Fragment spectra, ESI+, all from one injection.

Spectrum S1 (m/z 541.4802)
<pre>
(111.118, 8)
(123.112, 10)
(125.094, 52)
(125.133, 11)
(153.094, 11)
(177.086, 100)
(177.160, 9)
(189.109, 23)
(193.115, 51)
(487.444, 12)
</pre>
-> By mass alone: 125.133 C9H17+. Elutes at 548 s.

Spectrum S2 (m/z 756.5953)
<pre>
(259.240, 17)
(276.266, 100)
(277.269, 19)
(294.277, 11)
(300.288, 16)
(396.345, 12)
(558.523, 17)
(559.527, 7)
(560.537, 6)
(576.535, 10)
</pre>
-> Tentative composition C43H82NO9+. This ion alone may not settle the call. Elutes at 555 s.

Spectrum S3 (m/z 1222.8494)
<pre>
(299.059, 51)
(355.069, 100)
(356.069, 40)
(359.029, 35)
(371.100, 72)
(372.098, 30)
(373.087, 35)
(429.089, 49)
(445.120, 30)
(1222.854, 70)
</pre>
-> Reads as siloxane background ion. (p = 0.95). Elutes at 582 s.

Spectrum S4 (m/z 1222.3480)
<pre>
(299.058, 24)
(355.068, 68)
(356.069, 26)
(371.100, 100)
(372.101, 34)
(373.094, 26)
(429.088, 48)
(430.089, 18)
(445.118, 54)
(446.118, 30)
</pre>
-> Reads as siloxane background ion. (p = 0.95). Elutes at 585 s.

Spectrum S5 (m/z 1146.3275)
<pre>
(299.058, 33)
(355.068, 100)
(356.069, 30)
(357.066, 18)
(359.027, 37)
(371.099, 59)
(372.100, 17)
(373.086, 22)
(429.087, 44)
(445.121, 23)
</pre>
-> Reads as siloxane background ion. (p = 0.95). Elutes at 587 s.

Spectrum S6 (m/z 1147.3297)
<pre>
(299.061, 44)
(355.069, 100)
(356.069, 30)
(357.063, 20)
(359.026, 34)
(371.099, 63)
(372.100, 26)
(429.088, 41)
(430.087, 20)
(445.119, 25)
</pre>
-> Reads as siloxane background ion. (p = 0.95). Elutes at 588 s.

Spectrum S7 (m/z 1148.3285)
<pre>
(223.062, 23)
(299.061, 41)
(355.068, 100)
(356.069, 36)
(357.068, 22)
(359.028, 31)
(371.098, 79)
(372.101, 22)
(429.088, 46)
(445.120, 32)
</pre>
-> Reads as siloxane background ion. (p = 0.95). Elutes at 589 s.

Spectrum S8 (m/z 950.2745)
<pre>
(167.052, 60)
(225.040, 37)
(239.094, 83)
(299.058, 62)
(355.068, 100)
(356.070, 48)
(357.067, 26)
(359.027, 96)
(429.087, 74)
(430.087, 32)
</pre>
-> Reads as siloxane background ion. (p = 0.95). Elutes at 619 s.

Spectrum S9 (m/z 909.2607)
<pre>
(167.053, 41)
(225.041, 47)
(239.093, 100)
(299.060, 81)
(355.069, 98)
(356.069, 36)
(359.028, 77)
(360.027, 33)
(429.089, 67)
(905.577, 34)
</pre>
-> Reads as siloxane background ion. (p = 0.95). Elutes at 622 s.

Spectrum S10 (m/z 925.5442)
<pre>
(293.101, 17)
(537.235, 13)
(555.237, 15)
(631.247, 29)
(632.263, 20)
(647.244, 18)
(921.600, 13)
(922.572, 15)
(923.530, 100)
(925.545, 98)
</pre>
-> Likely formula C55H74N4O7 ([M+Na]+, ion C55H74N4NaO7+). This ion alone may not settle the call. (p = 0.81). Elutes at 623 s.
Fragment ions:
- 925.545 C55H74N4NaO7+ precursor
- 647.244 C35H36N4NaO7+
- 631.247 C38H35N2O7+

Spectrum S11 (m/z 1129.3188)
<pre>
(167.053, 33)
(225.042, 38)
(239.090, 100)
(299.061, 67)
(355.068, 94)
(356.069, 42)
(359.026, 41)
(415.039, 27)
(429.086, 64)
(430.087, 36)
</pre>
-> Reads as siloxane background ion. (p = 0.95). Elutes at 637 s.

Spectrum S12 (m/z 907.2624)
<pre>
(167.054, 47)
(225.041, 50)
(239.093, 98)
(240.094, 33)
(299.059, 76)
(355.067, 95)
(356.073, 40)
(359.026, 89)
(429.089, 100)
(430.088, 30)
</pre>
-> Reads as siloxane background ion. (p = 0.95). Elutes at 638 s.

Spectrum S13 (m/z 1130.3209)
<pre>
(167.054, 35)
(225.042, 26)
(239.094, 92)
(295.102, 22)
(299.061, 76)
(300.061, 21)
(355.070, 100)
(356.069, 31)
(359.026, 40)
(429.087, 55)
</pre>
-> Reads as siloxane background ion. (p = 0.95). Elutes at 640 s.

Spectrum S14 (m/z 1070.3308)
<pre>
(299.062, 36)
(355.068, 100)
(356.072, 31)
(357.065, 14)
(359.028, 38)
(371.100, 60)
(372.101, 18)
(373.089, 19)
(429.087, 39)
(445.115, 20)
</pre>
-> Reads as siloxane background ion. (p = 0.95). Elutes at 650 s.

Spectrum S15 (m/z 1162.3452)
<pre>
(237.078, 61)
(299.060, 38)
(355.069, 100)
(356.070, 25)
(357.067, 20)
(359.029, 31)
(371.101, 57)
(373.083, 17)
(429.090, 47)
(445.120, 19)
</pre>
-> Reads as siloxane background ion. (p = 0.95). Elutes at 651 s.

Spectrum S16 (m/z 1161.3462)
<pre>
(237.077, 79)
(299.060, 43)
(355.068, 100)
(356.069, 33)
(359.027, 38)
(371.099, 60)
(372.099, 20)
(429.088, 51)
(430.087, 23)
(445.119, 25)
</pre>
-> Reads as siloxane background ion. A better scan would help confirm this. (p = 0.93). Elutes at 652 s.

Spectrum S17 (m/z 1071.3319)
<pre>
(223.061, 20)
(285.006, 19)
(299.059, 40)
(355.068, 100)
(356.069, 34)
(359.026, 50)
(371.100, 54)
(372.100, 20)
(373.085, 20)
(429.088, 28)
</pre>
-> Reads as siloxane background ion. (p = 0.95). Elutes at 652 s.

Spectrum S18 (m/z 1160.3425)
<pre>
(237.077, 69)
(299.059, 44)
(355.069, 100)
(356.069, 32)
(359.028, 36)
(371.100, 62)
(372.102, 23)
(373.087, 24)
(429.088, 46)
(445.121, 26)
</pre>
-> Reads as siloxane background ion. (p = 0.95). Elutes at 653 s.

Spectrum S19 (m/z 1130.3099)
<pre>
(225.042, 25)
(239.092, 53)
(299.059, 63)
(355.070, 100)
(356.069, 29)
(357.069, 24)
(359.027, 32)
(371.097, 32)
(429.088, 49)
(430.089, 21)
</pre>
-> Reads as siloxane background ion. (p = 0.95). Elutes at 674 s.

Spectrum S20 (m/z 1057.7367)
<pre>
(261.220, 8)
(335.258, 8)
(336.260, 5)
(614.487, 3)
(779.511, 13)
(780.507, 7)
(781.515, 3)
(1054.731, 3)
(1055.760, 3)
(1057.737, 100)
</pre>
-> Unknown. Elutes at 676 s.

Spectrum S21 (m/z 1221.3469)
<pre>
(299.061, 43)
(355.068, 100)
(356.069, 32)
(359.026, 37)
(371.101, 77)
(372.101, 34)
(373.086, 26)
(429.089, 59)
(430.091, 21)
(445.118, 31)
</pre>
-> Reads as siloxane background ion. (p = 0.95). Elutes at 695 s.

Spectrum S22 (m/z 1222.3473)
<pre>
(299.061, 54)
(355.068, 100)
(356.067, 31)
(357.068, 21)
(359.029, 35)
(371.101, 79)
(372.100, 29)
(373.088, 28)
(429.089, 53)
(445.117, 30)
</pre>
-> Reads as siloxane background ion. (p = 0.95). Elutes at 696 s.

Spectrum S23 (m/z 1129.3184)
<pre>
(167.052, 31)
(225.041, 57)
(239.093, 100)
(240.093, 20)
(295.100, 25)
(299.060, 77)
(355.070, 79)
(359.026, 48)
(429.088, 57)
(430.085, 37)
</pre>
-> Reads as siloxane background ion. (p = 0.95). Elutes at 705 s.

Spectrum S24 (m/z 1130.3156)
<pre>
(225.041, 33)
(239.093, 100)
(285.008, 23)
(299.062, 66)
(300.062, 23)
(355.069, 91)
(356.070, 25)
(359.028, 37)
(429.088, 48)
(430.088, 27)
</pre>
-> Reads as siloxane background ion. (p = 0.95). Elutes at 717 s.

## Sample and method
Species: Atta texana
Instrument: maXis
Study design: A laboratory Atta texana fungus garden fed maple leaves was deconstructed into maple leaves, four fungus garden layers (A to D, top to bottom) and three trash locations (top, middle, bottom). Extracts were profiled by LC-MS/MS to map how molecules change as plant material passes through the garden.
This injection: method: C18 reversed phase LC, maXis Q-TOF, ESI positive; material: fungus garden; extract: dichloromethane-methanol (2:1); setting: fungus garden layer B
Title: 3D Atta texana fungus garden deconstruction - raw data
